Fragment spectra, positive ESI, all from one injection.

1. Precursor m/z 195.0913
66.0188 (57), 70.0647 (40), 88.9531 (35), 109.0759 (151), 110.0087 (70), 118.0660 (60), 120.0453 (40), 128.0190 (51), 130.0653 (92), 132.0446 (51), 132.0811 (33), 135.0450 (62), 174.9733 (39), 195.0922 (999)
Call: Tentative composition C13H11N2+. Observed at 8.0 min.

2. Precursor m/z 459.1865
194.1040 (36), 195.1135 (26), 207.1136 (214, C11H15N2O2+), 211.1185 (48), 220.0609 (60, C11H10NO4+), 222.1245 (35), 224.1400 (69, C11H18N3O2+), 240.1354 (271, C11H18N3O3+), 250.1192 (67, C12H16N3O3+), 323.1720 (999, C15H23N4O4+), 324.1747 (171), 325.1512 (57, C14H21N4O5+), 325.1862 (47), 459.1881 (112, precursor)
Call: Tentative composition C22H27N4O7+. Estimated probability 0.51. Observed at 7.1 min.

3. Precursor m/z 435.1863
89.0592 (65, C4H9O2+), 198.1247 (163, C9H16N3O2+), 208.1073 (61), 211.1202 (63, C9H15N4O2+), 216.1349 (207, C9H18N3O3+), 220.0609 (115, C11H10NO4+), 281.1610 (999), 282.1639 (143), 297.1556 (70, C13H21N4O4+), 299.1715 (908, C13H23N4O4+), 300.1751 (141), 417.1774 (292, C20H25N4O6+ (H2O lost)), 418.1800 (117), 435.1875 (71, precursor)
Call: C20H27N4O7+; most likely C20H26N4O7 as [M+H]+. No structure assigned. Estimated probability 0.73. Observed at 7.0 min.
Structure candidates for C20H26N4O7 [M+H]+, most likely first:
  CC(CNC(=O)C1N=C(c2cccc(O)c2O)OC1C)C(=O)NC1CCCN(O)C1=O: 0.21
  something else: 0.79

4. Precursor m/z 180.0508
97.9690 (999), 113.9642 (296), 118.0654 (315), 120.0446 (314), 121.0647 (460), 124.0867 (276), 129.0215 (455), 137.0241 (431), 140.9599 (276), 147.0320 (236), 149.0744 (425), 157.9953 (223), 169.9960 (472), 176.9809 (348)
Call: No confident formula. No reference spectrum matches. Observed at 7.5 min.

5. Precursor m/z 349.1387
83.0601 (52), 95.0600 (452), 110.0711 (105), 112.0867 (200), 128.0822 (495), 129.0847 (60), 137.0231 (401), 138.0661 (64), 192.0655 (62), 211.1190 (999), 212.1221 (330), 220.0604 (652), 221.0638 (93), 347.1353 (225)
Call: Small ions: 138.0661 C6H8N3O+, 128.0822 C5H10N3O+, 112.0867 C5H10N3+, 110.0711 C5H8N3+, 95.0600 C5H7N2+, 83.0601 C4H7N2+. No confident formula. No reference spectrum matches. Observed at 6.4 min.

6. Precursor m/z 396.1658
95.0605 (72, C5H7N2+), 112.0871 (67, C5H10N3+), 128.0822 (54, C5H10N3O+), 144.0447 (40, C9H6NO+), 186.0553 (107, C11H8NO2+), 211.1194 (999, C9H15N4O2+), 212.1225 (112), 237.0982 (22)
Call: Tentative composition C20H22N5O4+. Estimated probability 0.58. Observed at 8.1 min.

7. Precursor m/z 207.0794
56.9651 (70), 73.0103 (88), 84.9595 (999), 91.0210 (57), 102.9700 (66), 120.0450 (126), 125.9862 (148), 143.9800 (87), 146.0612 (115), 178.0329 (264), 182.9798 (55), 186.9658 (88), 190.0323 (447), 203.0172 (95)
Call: Probably not a sample metabolite as such: calcium adduct ion, CaC9H15N2O+. Estimated probability 0.54. Observed at 7.2 min.

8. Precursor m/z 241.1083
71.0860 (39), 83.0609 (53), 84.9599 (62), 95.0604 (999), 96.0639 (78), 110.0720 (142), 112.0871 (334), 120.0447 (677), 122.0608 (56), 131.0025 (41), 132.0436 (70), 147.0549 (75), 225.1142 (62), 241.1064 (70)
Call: Tentative formulas, best first: C13H13N4O+ 0.89. If right, neutral C13H12N4O, [M+H]+. Assuming C13H13N4O+: assigned ions: 147.0549 C8H7N2O+, 122.0608 C7H8NO+, 120.0447 C7H6NO+, 110.0720 C5H8N3+, 95.0604 C5H7N2+, 83.0609 C4H7N2+. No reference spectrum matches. Observed at 7.9 min.

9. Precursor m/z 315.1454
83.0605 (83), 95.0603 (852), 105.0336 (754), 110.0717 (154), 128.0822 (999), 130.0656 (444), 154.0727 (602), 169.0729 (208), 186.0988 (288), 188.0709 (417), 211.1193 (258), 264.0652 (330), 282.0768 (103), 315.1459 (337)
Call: Small ions: 130.0656 C9H8N+, 128.0822 C5H10N3O+, 110.0717 C5H8N3+, 95.0603 C5H7N2+, 83.0605 C4H7N2+. Often a marker: 130.0656 (indole methylene), 110.0717 (histidine immonium); isomers are possible. No confident formula. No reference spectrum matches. Observed at 7.0 min.

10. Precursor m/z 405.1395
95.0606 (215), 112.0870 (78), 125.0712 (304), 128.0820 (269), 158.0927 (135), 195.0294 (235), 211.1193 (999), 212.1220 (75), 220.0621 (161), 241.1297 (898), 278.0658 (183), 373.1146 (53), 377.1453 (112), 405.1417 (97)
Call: Precursor loses CO to 377.1453. Small ions: 158.0927 C6H12N3O2+, 128.0820 C5H10N3O+, 125.0712 C6H9N2O+, 112.0870 C5H10N3+, 95.0606 C5H7N2+. Tentative formulas, best first: C18H21N4O7+ 0.43. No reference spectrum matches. Observed at 7.9 min.

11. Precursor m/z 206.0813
56.9644 (36), 70.9949 (47), 84.9597 (524), 120.0444 (44, C7H6NO+ (C4H6O2 lost)), 125.9868 (38), 134.0607 (38), 146.0599 (97, C9H8NO+ (C2H4O2 lost)), 178.0332 (110), 182.9805 (45), 184.9723 (47), 188.0714 (999, C11H10NO2+ (H2O lost)), 189.0759 (121), 190.0319 (208), 206.0793 (44, precursor)
Call: Tentative composition C11H12NO3+. Estimated probability 0.86. Observed at 6.3 min.

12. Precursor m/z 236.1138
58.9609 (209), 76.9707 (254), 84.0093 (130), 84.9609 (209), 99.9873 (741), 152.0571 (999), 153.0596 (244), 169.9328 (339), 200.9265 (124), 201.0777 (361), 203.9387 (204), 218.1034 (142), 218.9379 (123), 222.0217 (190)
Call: Tentative composition C10H14N5O2+. Some main peaks are unassigned, so the spectrum may be mixed. Observed at 6.0 min.

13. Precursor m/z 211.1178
72.0447 (172, C3H6NO+), 82.0525 (118), 83.0604 (115, C4H7N2+), 84.9598 (201), 95.0604 (999, C5H7N2+), 96.0682 (483), 110.0717 (72, C5H8N3+), 112.0875 (163, C5H10N3+ (C4H5NO2 lost)), 122.0713 (30), 126.0664 (67, C5H8N3O+ (C4H7NO lost)), 138.0661 (78, C6H8N3O+ (C3H7NO lost)), 174.9703 (58), 192.9822 (62), 211.1197 (347, precursor)
Call: Tentative composition C9H15N4O2+. Estimated probability 0.54. Observed at 6.4 min.

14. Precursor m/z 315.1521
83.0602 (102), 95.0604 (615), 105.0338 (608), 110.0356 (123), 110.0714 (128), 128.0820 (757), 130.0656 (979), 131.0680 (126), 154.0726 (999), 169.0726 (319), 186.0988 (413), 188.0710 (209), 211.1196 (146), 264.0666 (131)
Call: Small ions: 130.0656 C9H8N+, 110.0714 C5H8N3+, 95.0604 C5H7N2+, 83.0602 C4H7N2+. Often a marker: 130.0656 (indole methylene); isomers are possible. No confident formula. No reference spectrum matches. Observed at 7.0 min.

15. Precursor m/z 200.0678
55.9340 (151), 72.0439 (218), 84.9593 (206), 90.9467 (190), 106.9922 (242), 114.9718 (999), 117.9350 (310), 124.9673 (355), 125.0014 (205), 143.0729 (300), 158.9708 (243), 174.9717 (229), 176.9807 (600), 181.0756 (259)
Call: Small ions: 72.0439 C3H6NO+. No confident formula. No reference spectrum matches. Observed at 7.8 min.

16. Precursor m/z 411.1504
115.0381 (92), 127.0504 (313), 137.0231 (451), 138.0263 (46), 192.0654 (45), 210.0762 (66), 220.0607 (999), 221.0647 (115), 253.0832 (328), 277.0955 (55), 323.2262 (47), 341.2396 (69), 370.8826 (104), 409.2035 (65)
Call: Tentative formulas, best first: C17H23N4O8+ 0.53. If right, neutral C17H22N4O8, [M+H]+. Assuming C17H23N4O8+: main product ions: 253.0832 C11H13N2O5+, 220.0607 C11H10NO4+, 210.0762 C10H12NO4+, 192.0654 C10H10NO3+, 137.0231 C7H5O3+, 127.0504 C5H7N2O2+. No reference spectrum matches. Observed at 6.0 min.

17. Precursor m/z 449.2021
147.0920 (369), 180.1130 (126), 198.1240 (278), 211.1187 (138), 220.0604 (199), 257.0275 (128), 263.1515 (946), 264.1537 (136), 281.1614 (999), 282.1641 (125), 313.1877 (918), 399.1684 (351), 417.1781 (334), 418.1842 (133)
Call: Precursor loses CH4O to 417.1781. Small ions: 147.0920 C9H11N2+. Tentative formulas, best first: C21H29N4O7+ 0.22. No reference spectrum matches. Observed at 7.5 min.

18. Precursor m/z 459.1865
194.1048 (38), 207.1133 (172, C11H15N2O2+), 208.1178 (27), 220.0610 (65, C11H10NO4+), 222.1239 (36), 224.1396 (75, C11H18N3O2+), 240.1347 (284, C11H18N3O3+), 241.1380 (37), 250.1196 (62, C12H16N3O3+), 279.1458 (27), 323.1718 (999, C15H23N4O4+), 324.1753 (175), 325.1784 (29), 459.1881 (93, precursor)
Call: Tentative composition C22H27N4O7+. Estimated probability 0.51. Observed at 8.1 min.

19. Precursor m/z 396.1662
95.0604 (41, C5H7N2+), 112.0868 (50, C5H10N3+), 128.0819 (44, C5H10N3O+), 137.0242 (24), 186.0547 (123, C11H8NO2+), 211.1194 (999, C9H15N4O2+), 212.1222 (122), 220.0603 (27), 227.1136 (27)
Call: Tentative composition C20H22N5O4+. Estimated probability 0.58. Observed at 7.0 min.

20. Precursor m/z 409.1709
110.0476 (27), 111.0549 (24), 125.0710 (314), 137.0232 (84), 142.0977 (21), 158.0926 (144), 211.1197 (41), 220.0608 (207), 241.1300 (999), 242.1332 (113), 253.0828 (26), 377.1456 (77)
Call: Small ions: 158.0926 C6H12N3O2+, 125.0710 C6H9N2O+. Tentative formulas, best first: C18H25N4O7+ 0.29. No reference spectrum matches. Observed at 7.9 min.

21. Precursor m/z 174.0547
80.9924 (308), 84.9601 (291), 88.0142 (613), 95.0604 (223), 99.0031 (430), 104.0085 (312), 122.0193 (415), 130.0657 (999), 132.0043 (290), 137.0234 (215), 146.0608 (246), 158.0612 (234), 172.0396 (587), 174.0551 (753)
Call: C10H8NO2+; most likely C10H7NO2 as [M+H]+. No structure assigned. Some main peaks are unassigned, so the spectrum may be mixed. Observed at 7.5 min.

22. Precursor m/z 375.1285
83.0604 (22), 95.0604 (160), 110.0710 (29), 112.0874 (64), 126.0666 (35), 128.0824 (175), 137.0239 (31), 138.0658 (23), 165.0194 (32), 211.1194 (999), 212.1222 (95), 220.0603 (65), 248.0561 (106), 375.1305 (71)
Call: Small ions: 128.0824 C5H10N3O+, 112.0874 C5H10N3+, 95.0604 C5H7N2+. No confident formula. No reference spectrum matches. Observed at 6.8 min.

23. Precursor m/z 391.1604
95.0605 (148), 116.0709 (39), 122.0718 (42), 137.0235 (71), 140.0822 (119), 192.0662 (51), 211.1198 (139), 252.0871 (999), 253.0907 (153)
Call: Tentative formulas, best first: C18H23N4O6+ 0.72. If right, neutral C18H22N4O6, [M+H]+. Assuming C18H23N4O6+: fragments: 252.0871 C12H14NO5+, 211.1198 C9H15N4O2+, 192.0662 C10H10NO3+, 140.0822 C6H10N3O+, 137.0235 C7H5O3+, 122.0718 C6H8N3+, 95.0605 C5H7N2+. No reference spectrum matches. Observed at 8.1 min.

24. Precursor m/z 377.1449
95.0601 (184, C5H7N2+), 113.0715 (58, C5H9N2O+), 125.0712 (999, C6H9N2O+), 126.0747 (73), 128.0826 (164, C5H10N3O+), 137.0239 (127, C7H5O3+), 211.1199 (655, C9H15N4O2+), 212.1240 (83), 220.0609 (186, C11H10NO4+), 241.1303 (297, C10H17N4O3+), 250.0731 (55), 252.0868 (59, C12H14NO5+), 286.0986 (53), 377.1452 (63, precursor)
Call: C17H21N4O6+; most likely C17H20N4O6 as [M+H]+. No structure assigned. Estimated probability 0.75. Observed at 7.1 min.

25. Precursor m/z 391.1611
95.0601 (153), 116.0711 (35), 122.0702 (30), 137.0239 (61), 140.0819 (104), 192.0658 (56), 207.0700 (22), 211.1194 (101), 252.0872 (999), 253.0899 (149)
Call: Small ions: 140.0819 C6H10N3O+, 95.0601 C5H7N2+. No confident formula. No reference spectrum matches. Observed at 7.0 min.

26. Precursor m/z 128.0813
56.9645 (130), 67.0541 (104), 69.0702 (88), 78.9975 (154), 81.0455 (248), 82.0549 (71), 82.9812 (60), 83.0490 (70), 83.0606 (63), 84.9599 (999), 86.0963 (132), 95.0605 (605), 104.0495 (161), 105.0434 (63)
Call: Small ions: 95.0605 C5H7N2+, 83.0606 C4H7N2+, 83.0490 C5H7O+, 67.0541 C5H7+. No confident formula. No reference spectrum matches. Observed at 6.5 min.

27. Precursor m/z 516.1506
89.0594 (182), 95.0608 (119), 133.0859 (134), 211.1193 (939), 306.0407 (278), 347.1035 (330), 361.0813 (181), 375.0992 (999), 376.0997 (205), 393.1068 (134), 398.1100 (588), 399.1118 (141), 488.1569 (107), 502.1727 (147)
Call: Precursor loses CO to 488.1569. Small ions: 133.0859 C6H13O3+, 95.0608 C5H7N2+, 89.0594 C4H9O2+. Often a marker: 89.0594 (polyethylene glycol unit); isomers are possible. Tentative formulas, best first: C21H27N5NaO7S+ 0.10. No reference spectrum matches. Observed at 7.7 min.

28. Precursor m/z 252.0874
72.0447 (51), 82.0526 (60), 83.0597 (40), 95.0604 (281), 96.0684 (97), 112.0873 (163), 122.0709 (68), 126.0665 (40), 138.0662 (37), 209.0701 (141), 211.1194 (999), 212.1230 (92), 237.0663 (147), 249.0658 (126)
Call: Small ions: 122.0709 C6H8N3+, 112.0873 C5H10N3+, 95.0604 C5H7N2+, 72.0447 C3H6NO+. No confident formula. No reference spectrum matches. Observed at 7.5 min.

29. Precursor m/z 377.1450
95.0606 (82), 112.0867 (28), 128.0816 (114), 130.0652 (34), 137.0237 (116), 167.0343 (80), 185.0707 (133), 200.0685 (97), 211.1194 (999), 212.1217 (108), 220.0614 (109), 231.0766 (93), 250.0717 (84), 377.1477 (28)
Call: Tentative formulas, best first: C17H21N4O6+ 0.58. If right, neutral C17H20N4O6, [M+H]+. Assuming C17H21N4O6+: fragments: 250.0717 C12H12NO5+, 231.0766 C12H11N2O3+, 220.0614 C11H10NO4+, 211.1194 C9H15N4O2+, 185.0707 C11H9N2O+, 167.0343 C8H7O4+, 137.0237 C7H5O3+, 128.0816 C5H10N3O+, 95.0606 C5H7N2+. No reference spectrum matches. Observed at 7.9 min.

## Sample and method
Sample origin: Pseudomonas putida
Acquired on: maXis
Preparation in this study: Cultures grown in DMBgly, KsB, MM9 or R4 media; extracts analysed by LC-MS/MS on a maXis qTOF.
Strain: BW11M1
Medium: DMBgly
Project: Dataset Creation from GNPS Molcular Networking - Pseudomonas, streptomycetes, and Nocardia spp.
